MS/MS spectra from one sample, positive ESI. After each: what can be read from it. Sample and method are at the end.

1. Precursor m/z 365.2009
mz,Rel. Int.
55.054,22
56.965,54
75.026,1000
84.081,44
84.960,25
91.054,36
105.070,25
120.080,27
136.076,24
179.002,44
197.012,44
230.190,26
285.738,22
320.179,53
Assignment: Tentative formulas, best first: C18H29N4O2S+ (score 0.14, explains 61%). Energy setting: 60.

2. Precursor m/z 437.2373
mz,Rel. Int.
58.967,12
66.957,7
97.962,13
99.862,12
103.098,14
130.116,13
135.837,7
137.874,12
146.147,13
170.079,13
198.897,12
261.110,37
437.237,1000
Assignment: Ion formula probably C18H38NaO10+. Another ion of the same compound would help confirm this. Energy setting: 25.

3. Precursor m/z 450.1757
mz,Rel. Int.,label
128.169,26,
131.082,29,
186.132,26,
198.022,30,
236.738,31,
256.028,27,
273.166,74,
274.107,175,C15H16NO4+
274.144,1000,C16H20NO3+
274.170,220,
293.033,87,
301.135,28,
369.121,30,
450.176,567,precursor
Assignment: Ion formula probably C22H28NO9+. Confidence 0.59. Energy setting: 25.
Structure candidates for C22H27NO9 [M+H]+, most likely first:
  O=C(O)C1OC(Oc2ccc3c4c2OC2C(O)CCC5C(C3)NCCC452)C(O)C(O)C1O 0.37
  CN1CCC23C=CC(O)CC2Oc2c(OC4OC(C(=O)O)C(O)C(O)C4O)ccc(c23)C1 0.07
  O=C(O)C1OC(OC2CCC3C4Cc5ccc(O)c6c5C3(CCN4)C2O6)C(O)C(O)C1O 0.03
  other 0.53

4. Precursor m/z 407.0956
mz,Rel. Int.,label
213.058,59,
231.063,1000,C11H12NaO4+
231.101,91,
231.113,67,
273.079,50,
285.080,20,
327.084,23,
407.096,80,precursor
Assignment: Ion formula probably C17H20NaO10+. Another ion of the same compound would help confirm this. Confidence 0.80. Energy setting: 25.

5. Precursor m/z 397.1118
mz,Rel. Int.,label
61.902,34,
134.097,43,
147.850,33,
174.157,35,
175.112,75,C12H15O+
176.107,51,
201.958,35,
203.070,35,
207.999,34,
221.079,1000,C10H14NaO4+
221.116,47,
239.060,34,
284.296,34,
397.111,194,precursor
Assignment: Likely formula C16H22O10 ([M+Na]+, ion C16H22NaO10+). A better scan would help confirm this. Confidence 0.88. Energy setting: 25.

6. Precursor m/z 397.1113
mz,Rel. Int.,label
134.096,21,
176.108,28,
203.107,25,
221.026,23,
221.079,1000,C10H14NaO4+
221.117,35,
239.037,26,
332.942,21,
397.113,29,precursor
Assignment: Likely formula C16H22O10 ([M+Na]+, ion C16H22NaO10+). Confidence 0.74. Energy setting: 25.

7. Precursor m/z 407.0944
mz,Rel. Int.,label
199.021,20,
231.063,1000,C11H12NaO4+
231.101,65,C14H15O3+
231.113,45,
347.138,32,
349.183,87,
407.095,81,precursor
Assignment: Ion formula probably C17H20NaO10+. Another ion of the same compound would help confirm this. Confidence 0.79. Energy setting: 25.

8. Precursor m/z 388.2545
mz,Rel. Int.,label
89.060,1000,C4H9O2+ from *CCOCCO
106.867,38,
133.086,75,C6H13O3+ from *CCOCCOCCO
148.923,48,
163.028,65,
181.065,62,
213.091,96,
221.026,64,
230.078,68,
263.228,55,
293.091,71,
311.103,72,
339.242,62,
354.328,61,
Assignment: [M+NH4]+ of C16H34O9, probably Octaethylene glycol, OCCOCCOCCOCCOCCOCCOCCOCCO. Confidence 0.83. Energy setting: 50.
Structure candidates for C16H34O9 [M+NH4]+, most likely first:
  Octaethylene glycol, OCCOCCOCCOCCOCCOCCOCCOCCO 0.83
  other 0.17

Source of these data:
Source given for the study: Homo sapiens
Data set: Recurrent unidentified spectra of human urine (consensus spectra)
